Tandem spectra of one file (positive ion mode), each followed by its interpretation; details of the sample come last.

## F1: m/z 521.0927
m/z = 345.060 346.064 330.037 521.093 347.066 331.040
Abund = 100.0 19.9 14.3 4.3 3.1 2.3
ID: Tentatively COc1c(-c2ccc(OC3OC(C(=O)O)C(O)C(O)C3O)c(O)c2)oc2cc3c(c(O)c2c1=O)OCO3 or a related isomer (C23H20O14, [M+H]+). Class: Flavonoids. Estimated probability 0.51. RT = 4.6 min.
Possible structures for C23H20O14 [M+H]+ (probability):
COc1c(-c2ccc(OC3OC(C(=O)O)C(O)C(O)C3O)c(O)c2)oc2cc3c(c(O)c2c1=O)OCO3 0.24
other 0.76
Peak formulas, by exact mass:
m/z 521.093 precursor
m/z 345.060 C17H13O8+ (loss of C6H8O6)
m/z 330.037 C16H10O8+•

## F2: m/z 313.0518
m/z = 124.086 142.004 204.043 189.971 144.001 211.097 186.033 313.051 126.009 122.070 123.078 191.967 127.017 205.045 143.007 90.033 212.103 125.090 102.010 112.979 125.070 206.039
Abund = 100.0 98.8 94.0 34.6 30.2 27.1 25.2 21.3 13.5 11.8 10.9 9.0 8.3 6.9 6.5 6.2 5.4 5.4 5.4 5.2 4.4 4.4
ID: Tentatively Cc1cc(C)nc(NS(=O)(=O)c2ccc(N)c(Cl)c2)n1 (C12H13ClN4O2S, [M+H]+). Estimated probability 0.65. RT = 4.2 min.
Possible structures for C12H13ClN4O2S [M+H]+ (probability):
Cc1cc(C)nc(NS(=O)(=O)c2ccc(N)c(Cl)c2)n1 0.65
Cc1cc(C)nc(NS(=O)(=O)c2ccc(N)cc2Cl)n1 0.05
other 0.30
Peak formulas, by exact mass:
m/z 313.051 precursor
m/z 211.097 C12H11N4+ (loss of H3ClO2S)
m/z 204.043 C11H9ClN2+•
m/z 189.971 C6H5ClNO2S+ (loss of C6H9N3)
m/z 186.033 C6H8N3O2S+ (loss of C6H6ClN)
m/z 142.004 C6H5ClNO+ (loss of C6H9N3OS)
m/z 126.009 C6H5ClN+ (loss of C6H9N3O2S)
m/z 125.070 C6H9N2O+ (loss of C6H5ClN2OS)
m/z 124.086 C6H10N3+ (loss of C6H4ClNO2S)
m/z 123.078 C6H9N3+•
m/z 122.070 C6H8N3+ (loss of C6H6ClNO2S)
m/z 112.979 C5H2ClO+
m/z 102.010 C4H5ClN+
m/z 90.033 C6H4N+

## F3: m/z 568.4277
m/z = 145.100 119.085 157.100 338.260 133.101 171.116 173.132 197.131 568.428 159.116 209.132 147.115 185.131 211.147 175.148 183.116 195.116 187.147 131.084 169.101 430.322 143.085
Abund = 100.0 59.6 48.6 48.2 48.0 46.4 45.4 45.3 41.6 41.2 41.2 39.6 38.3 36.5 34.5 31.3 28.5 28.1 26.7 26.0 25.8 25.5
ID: Low-mass fragments fit 173.132 C13H17+, 171.116 C13H15+, 169.101 C13H13+, 159.116 C12H15+, 157.100 C12H13+, 147.115 C11H15+, 145.100 C11H13+, 143.085 C11H11+, 133.101 C10H13+, 131.084 C10H11+, 119.085 C9H11+. Ranked ion formulas (unconfirmed): C36H59NO2P+ (score 0.10, explains 100%). RT = 9.6 min

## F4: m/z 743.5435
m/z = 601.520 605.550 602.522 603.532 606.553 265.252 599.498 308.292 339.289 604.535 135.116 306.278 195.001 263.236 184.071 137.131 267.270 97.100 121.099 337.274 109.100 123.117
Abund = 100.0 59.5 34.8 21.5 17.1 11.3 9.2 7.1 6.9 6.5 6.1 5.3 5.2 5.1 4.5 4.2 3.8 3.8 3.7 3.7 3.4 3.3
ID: Best ion formula, uncertain: C41H77NO8P+. What was isolated is the M+1 isotope of that ion. Estimated probability 0.58. RT = 10.3 min

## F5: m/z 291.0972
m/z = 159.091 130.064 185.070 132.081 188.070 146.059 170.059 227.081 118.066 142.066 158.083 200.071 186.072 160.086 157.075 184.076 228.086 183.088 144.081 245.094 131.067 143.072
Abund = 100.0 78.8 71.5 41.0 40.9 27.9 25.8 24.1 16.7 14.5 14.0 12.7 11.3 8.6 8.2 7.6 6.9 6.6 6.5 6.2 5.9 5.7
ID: Tentatively Malonyltryptophan, O=C(O)CC(=O)NC(Cc1c[nH]c2ccccc12)C(=O)O (C14H14N2O5, [M+H]+). Estimated probability 0.66. RT = 3.6 min.
Possible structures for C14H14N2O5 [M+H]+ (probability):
Malonyltryptophan, O=C(O)CC(=O)NC(Cc1c[nH]c2ccccc12)C(=O)O 0.66
other 0.34
Peak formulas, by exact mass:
m/z 227.081 C13H11N2O2+ (loss of CH2O2 + H2O)
m/z 188.070 C11H10NO2+ (loss of C3H5NO3)
m/z 185.070 C11H9N2O+ (loss of C3H6O4)
m/z 170.059 C11H8NO+ (loss of C3H7NO4)
m/z 159.091 C10H11N2+ (loss of C4H4O5)
m/z 158.083 C10H10N2+•
m/z 157.075 C10H9N2+ (loss of C4H6O5)
m/z 146.059 C9H8NO+ (loss of C5H7NO4)
m/z 144.081 C10H10N+ (loss of C4H5NO5)
m/z 132.081 C9H10N+ (loss of C5H5NO5)
m/z 130.064 C9H8N+ (loss of C5H7NO5)

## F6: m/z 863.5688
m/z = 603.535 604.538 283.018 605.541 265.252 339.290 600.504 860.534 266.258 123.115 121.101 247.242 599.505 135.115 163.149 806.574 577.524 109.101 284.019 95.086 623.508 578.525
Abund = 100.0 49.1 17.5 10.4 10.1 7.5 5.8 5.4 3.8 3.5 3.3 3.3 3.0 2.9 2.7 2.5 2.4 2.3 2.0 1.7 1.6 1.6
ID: Best ion formula, uncertain: C45H84O13P+. RT = 8.5 min

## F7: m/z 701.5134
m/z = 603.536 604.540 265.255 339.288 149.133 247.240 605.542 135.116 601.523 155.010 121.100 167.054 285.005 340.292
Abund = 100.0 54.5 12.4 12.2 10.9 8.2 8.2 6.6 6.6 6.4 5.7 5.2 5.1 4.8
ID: Composition C39H74O8P+; not identified further. RT = 10.0 min

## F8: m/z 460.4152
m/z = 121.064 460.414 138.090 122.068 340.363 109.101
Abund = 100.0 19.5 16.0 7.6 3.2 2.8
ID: [M+H]+ of C30H53NO2; probably N-Docosanoyltyramine, CCCCCCCCCCCCCCCCCCCCCC(=O)NCCc1ccc(O)cc1 or a near isomer. Estimated probability 0.83. RT = 10.2 min.
Possible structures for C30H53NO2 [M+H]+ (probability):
N-Docosanoyltyramine, CCCCCCCCCCCCCCCCCCCCCC(=O)NCCc1ccc(O)cc1 0.50
other 0.50
Peak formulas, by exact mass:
m/z 460.414 precursor
m/z 138.090 C8H12NO+
m/z 121.064 C8H9O+

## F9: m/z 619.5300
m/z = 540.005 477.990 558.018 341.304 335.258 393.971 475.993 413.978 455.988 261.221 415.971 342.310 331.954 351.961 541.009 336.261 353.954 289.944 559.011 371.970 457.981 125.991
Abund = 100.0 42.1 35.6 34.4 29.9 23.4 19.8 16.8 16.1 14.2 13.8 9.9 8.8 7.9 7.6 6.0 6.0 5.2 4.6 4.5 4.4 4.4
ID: Composition C39H71O5+; not identified further. Some main peaks are unassigned, so the spectrum may be mixed. RT = 10.7 min

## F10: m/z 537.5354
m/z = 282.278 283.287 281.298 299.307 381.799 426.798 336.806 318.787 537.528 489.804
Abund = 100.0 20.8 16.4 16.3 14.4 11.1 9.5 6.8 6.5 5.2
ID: Tentatively N-[2-(hexadecanoylamino)ethyl]hexadecanamide, CCCCCCCCCCCCCCCC(=O)NCCNC(=O)CCCCCCCCCCCCCCC or a related isomer (C34H68N2O2, [M+H]+). Class: Fatty Acyls. Estimated probability 0.66. RT = 11.1 min.
Possible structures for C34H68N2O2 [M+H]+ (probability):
N-[2-(hexadecanoylamino)ethyl]hexadecanamide, CCCCCCCCCCCCCCCC(=O)NCCNC(=O)CCCCCCCCCCCCCCC 0.66
other 0.34
Peak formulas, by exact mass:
m/z 537.528 precursor
m/z 282.278 C18H36NO+

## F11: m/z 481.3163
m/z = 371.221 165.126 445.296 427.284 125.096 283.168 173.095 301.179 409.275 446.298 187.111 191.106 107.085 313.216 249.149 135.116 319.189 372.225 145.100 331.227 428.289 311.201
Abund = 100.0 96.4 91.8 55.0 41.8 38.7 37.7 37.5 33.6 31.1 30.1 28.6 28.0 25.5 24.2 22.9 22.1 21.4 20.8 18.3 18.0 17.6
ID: Composition C27H45O7+; not identified further. Estimated probability 1.00. RT = 3.9 min.
Peak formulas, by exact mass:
m/z 427.284 C27H39O4+ (loss of 3 H2O)
m/z 319.189 C19H27O4+ (loss of C8H18O3)
m/z 191.106 C12H15O2+
m/z 187.111 C13H15O+
m/z 173.095 C12H13O+
m/z 165.126 C11H17O+
m/z 145.100 C11H13+
m/z 135.116 C10H15+
m/z 125.096 C8H13O+
m/z 107.085 C8H11+

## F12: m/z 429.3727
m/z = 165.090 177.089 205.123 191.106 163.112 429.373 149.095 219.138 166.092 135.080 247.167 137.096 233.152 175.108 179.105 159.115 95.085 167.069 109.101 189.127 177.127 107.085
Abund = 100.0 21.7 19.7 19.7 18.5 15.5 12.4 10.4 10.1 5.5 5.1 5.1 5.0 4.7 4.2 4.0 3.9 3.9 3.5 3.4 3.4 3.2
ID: Best ion formula, uncertain: C29H49O2+. Estimated probability 0.58. RT = 10.7 min.
Possible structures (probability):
Cc1c(C)c2c(c(C)c1O)C=CC(C)(CCCC(C)CCCC(C)CCCC(C)C)O2 as [M+H]+ 0.30
Tocopherylquinone, CC1=C(C)C(=O)C(CCC(C)(O)CCCC(C)CCCC(C)CCCC(C)C)=C(C)C1=O as [M+H-H2O]+ 0.07
other 0.63
Peak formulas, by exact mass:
m/z 429.373 precursor
m/z 247.167 C16H23O2+ (loss of C13H26)
m/z 233.152 C15H21O2+ (loss of C14H28)
m/z 219.138 C14H19O2+
m/z 191.106 C12H15O2+
m/z 179.105 C11H15O2+
m/z 177.089 C11H13O2+
m/z 165.090 C10H13O2+
m/z 159.115 C12H15+
m/z 149.095 C10H13O+
m/z 137.096 C9H13O+
m/z 135.080 C9H11O+

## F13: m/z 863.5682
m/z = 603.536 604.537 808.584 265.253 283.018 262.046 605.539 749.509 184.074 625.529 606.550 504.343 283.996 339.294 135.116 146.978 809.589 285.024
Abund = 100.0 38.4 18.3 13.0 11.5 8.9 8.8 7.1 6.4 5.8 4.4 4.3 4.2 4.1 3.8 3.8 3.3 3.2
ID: Composition C45H84O13P+; not identified further. RT = 9.3 min

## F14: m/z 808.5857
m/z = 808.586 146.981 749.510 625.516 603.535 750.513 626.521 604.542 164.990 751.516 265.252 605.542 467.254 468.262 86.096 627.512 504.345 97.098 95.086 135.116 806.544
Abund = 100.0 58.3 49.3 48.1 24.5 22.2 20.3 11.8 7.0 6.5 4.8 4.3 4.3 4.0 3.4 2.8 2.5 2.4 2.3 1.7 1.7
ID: Neutral losses: C3H9N to 749.510. Low-mass fragments fit 86.096 C5H12N+. RT = 10.5 min

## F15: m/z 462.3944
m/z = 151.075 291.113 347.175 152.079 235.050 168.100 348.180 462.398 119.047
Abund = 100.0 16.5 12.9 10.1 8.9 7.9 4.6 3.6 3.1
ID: Ranked ion formulas (unconfirmed): C29H52NO3+ (score 0.35, explains 33%). RT = 9.8 min

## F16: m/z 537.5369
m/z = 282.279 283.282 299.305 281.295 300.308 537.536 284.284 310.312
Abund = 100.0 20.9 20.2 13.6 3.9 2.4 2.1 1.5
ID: Best ion formula, uncertain: C34H69N2O2+. The call may need more than this one scan. Estimated probability 0.57. RT = 12.0 min.
Possible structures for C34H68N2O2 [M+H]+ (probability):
N-[2-(hexadecanoylamino)ethyl]hexadecanamide, CCCCCCCCCCCCCCCC(=O)NCCNC(=O)CCCCCCCCCCCCCCC 0.36
other 0.64
Peak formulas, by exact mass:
m/z 537.536 precursor
m/z 299.305 C18H39N2O+
m/z 282.279 C18H36NO+
m/z 281.295 C18H37N2+

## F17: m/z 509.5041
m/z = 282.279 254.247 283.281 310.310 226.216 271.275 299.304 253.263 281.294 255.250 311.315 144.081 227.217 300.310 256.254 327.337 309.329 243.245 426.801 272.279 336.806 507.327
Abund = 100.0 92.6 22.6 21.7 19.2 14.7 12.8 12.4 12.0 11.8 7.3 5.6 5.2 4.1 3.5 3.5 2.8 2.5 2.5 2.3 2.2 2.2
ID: Tentatively N-[2-(tetradecanoylamino)ethyl]hexadecanamide, CCCCCCCCCCCCCCCC(=O)NCCNC(=O)CCCCCCCCCCCCC or a related isomer (C32H64N2O2, [M+H]+). Class: Fatty Acyls. Estimated probability 0.50. RT = 11.2 min.
Possible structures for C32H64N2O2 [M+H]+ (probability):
N-[2-(tetradecanoylamino)ethyl]hexadecanamide, CCCCCCCCCCCCCCCC(=O)NCCNC(=O)CCCCCCCCCCCCC 0.50
other 0.50
Peak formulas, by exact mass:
m/z 310.310 C20H40NO+ (loss of C12H25NO)
m/z 299.304 C18H39N2O+
m/z 282.279 C18H36NO+
m/z 281.294 C18H37N2+
m/z 254.247 C16H32NO+
m/z 253.263 C16H33N2+
m/z 226.216 C14H28NO+

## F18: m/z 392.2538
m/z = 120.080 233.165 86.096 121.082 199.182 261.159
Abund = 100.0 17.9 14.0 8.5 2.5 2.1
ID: Tentatively Phe-Leu-Ile, CCC(C)C(NC(=O)C(CC(C)C)NC(=O)C(N)Cc1ccccc1)C(=O)O or a related isomer (C21H33N3O4, [M+H]+). Class: Polypeptides. Estimated probability 0.53. RT = 4.3 min.
Peak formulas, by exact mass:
m/z 233.165 C14H21N2O+ (loss of C7H13NO3)
m/z 120.080 C8H10N+
m/z 86.096 C5H12N+

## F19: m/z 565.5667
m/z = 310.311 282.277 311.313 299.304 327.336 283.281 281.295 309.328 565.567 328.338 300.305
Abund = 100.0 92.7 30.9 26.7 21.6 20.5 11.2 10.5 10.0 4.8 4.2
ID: Best ion formula, uncertain: C36H73N2O2+. The call may need more than this one scan. RT = 9.0 min

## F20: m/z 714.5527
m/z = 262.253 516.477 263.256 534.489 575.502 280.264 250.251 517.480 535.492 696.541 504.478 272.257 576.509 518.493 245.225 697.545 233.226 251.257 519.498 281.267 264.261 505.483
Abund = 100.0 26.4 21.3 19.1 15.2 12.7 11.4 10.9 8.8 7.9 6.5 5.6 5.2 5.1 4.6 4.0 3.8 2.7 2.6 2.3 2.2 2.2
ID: A weak lead: HexCer 34:2;O3, C40H75NO9, [M+H]+. Estimated probability 0.53. RT = 10.0 min.
Peak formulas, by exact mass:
m/z 575.502 C37H67O4+ (loss of C3H9NO5)
m/z 516.477 C34H62NO2+ (loss of C6H14O7)
m/z 280.264 C18H34NO+
m/z 272.257 C16H34NO2+
m/z 262.253 C18H32N+
m/z 250.251 C17H32N+
m/z 245.225 C18H29+

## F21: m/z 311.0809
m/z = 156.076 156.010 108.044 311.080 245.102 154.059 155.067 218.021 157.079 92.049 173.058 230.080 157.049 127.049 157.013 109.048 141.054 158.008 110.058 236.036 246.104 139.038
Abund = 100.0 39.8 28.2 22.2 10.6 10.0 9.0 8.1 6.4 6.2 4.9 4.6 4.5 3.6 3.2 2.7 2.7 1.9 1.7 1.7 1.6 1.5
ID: [M+H]+ of C12H14N4O4S, probably Sulfadimethoxine, COc1cc(NS(=O)(=O)c2ccc(N)cc2)nc(OC)n1. Estimated probability 0.79. RT = 4.4 min.
Possible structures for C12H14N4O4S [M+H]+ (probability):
Sulfadimethoxine, COc1cc(NS(=O)(=O)c2ccc(N)cc2)nc(OC)n1 0.79
sulphamoprine, COc1cc(OC)nc(NS(=O)(=O)c2ccc(N)cc2)n1 0.09
Sulfadoxine, COc1ncnc(NS(=O)(=O)c2ccc(N)cc2)c1OC 0.05
other 0.07
Peak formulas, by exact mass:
m/z 311.080 precursor
m/z 245.102 C12H13N4O2+ (loss of H2O2S)
m/z 218.021 C6H8N3O4S+ from *S(=O)(=O)Nc1cc(OC)nc(OC)n1
m/z 157.049 C7H9O4+ (loss of C5H6N4S)
m/z 156.076 C6H10N3O2+ from *Nc1cc(OC)nc(OC)n1
m/z 156.010 C6H6NO2S+ from *S(=O)(=O)c1ccc(N)cc1
m/z 154.059 C6H8N3O2+ from *Nc1cc(OC)nc(OC)n1
m/z 108.044 C6H6NO+
m/z 92.049 C6H6N+ from *c1ccc(N)cc1

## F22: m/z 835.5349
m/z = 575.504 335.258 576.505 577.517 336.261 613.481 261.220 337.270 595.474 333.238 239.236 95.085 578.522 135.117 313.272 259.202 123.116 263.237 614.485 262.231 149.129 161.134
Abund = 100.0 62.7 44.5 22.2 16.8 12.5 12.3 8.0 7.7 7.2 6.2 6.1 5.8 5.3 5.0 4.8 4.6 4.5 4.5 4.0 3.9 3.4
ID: Best ion formula, uncertain: C43H80O13P+. Class: Glycerophospholipids. This ion alone may not settle the call. Estimated probability 0.88. RT = 10.1 min.
Peak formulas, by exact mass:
m/z 595.474 C32H67O9+
m/z 577.517 C37H69O4+
m/z 337.270 C21H37O3+
m/z 335.258 C21H35O3+
m/z 313.272 C19H37O3+
m/z 263.237 C18H31O+
m/z 261.220 C18H29O+
m/z 259.202 C18H27O+
m/z 239.236 C16H31O+
m/z 123.116 C9H15+
m/z 95.085 C7H11+

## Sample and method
Source given for the study: food metagenome
MS platform: maXis
Food source: plant
Method: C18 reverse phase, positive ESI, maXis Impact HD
Material: cooked spinach
Extract: ethanol-water (19:1)
Study: GFOP - Food - Italy - Italy plate2
Keywords: food, Italy
Repository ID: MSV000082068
